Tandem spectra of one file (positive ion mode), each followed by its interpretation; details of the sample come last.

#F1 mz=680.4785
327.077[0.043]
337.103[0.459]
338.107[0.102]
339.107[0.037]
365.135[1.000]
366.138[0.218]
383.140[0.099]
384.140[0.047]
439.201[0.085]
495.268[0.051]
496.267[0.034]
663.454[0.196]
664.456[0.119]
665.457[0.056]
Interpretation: Tentative composition C42H67NO4P+. This scan alone may not settle the call. RT = 532 s

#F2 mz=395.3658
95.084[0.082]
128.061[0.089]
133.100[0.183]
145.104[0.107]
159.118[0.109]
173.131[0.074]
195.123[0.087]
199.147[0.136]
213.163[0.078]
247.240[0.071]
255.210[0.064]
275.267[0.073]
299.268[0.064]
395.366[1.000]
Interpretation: Tentative composition C29H47+. (p = 0.57). RT = 506 s.
Annotated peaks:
- 95.084 C7H11+
- 133.100 C10H13+
- 173.131 C13H17+
- 199.147 C15H19+
- 213.163 C16H21+
- 247.240 C18H31+
- 255.210 C19H27+
- 395.366 C29H47+ (precursor)
Chance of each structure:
- CCC(CCC(C)C1CCC2C3C=CC4=CC=CCC4(C)C3CCC12C)C(C)C as [M+H]+ (14%)
- Ikshusterol, CCC(CCC(C)C1CCC2C3C(O)C=C4CC(O)CCC4(C)C3CCC12C)C(C)C as [M+H-2H2O]+ (4%)
- CC1CCC2(C)C(=CCC3C2CCC2(C)C(C(C)C=CC4CCCC4)CCC32)C1 as [M+H]+ (4%)
- something else (78%)

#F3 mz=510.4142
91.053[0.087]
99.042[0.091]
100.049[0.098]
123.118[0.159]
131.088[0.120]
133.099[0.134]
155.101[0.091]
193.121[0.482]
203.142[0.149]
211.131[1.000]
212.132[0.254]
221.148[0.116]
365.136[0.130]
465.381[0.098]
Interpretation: Tentative composition C30H56NO5+. (p = 0.61). RT = 511 s.
Annotated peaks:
- 91.053 C7H7+
- 99.042 C5H7O2+
- 133.099 C10H13+
- 193.121 C12H17O2+
- 203.142 C14H19O+
- 211.131 C12H19O3+

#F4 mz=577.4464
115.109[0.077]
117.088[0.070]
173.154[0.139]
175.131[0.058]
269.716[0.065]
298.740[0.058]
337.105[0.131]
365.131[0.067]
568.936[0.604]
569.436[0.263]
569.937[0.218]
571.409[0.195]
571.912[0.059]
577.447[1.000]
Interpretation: Tentative composition C35H61O6+. This ion alone may not settle the call. Much of the strong signal is not assigned to this ion. RT = 522 s

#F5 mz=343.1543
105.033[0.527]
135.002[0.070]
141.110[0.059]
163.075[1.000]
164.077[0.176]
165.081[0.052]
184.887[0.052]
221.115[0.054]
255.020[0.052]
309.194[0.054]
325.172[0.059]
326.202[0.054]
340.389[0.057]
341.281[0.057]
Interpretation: [M+H]+ of C20H22O5; a weak lead is Di(propylene glycol) dibenzoate, CC(COCC(C)OC(=O)c1ccccc1)OC(=O)c1ccccc1 or something close to it. This scan alone may not settle the call. (p = 0.69). RT = 519 s.
Annotated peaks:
- 105.033 C7H5O+
- 163.075 C10H11O2+
- 221.115 C13H17O3+
Chance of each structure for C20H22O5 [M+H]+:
- Di(propylene glycol) dibenzoate, CC(COCC(C)OC(=O)c1ccccc1)OC(=O)c1ccccc1 (46%)
- 3-(3-benzoyloxypropoxy)propyl benzoate, O=C(OCCCOCCCOC(=O)c1ccccc1)c1ccccc1 (10%)
- 2-(2-benzoyloxypropoxy)propyl benzoate, CC(COC(=O)c1ccccc1)OCC(C)OC(=O)c1ccccc1 (8%)
- something else (36%)

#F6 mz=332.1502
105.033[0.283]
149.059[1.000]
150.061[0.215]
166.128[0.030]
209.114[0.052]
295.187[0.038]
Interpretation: [M+NH4]+ of C18H18O5; best candidate, uncertain: Diethylene glycol dibenzoate, O=C(OCCOCCOC(=O)c1ccccc1)c1ccccc1. This scan alone may not settle the call. (p = 0.70). RT = 527 s.
Annotated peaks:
- 105.033 C7H5O+
- 149.059 C9H9O2+
- 209.114 C12H17O3+
Chance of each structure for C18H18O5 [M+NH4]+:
- Diethylene glycol dibenzoate, O=C(OCCOCCOC(=O)c1ccccc1)c1ccccc1 (70%)
- something else (30%)

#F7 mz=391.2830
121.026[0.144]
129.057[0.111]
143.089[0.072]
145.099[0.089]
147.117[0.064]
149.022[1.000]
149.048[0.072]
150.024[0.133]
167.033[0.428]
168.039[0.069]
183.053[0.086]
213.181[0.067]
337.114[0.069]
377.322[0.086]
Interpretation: Ion C24H39O4+, likely [M+H]+ of C24H38O4; structure open. Class: Benzene and substituted derivatives. (p = 0.90). RT = 508 s.
Annotated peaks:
- 121.026 C7H5O2+
- 145.099 C11H13+
- 147.117 C11H15+
- 149.022 C8H5O3+
- 167.033 C8H7O4+

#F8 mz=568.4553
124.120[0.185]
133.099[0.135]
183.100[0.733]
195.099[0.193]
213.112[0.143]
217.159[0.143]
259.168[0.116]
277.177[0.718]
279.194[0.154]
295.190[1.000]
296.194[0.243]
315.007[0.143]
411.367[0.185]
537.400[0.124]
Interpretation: Ion C33H62NO6+, likely [M+NH4]+ of C33H58O6; structure open. This scan alone may not settle the call. (p = 0.82). RT = 529 s.
Annotated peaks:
- 133.099 C10H13+
- 183.100 C10H15O3+
- 195.099 C11H15O3+
- 213.112 C11H17O4+
- 217.159 C15H21O+
- 259.168 C17H23O2+
- 277.177 C17H25O3+
- 279.194 C17H27O3+
- 295.190 C17H27O4+

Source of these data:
Source: Homo sapiens
Acquired on: maXis
Sample metadata: material: skin swab
Study: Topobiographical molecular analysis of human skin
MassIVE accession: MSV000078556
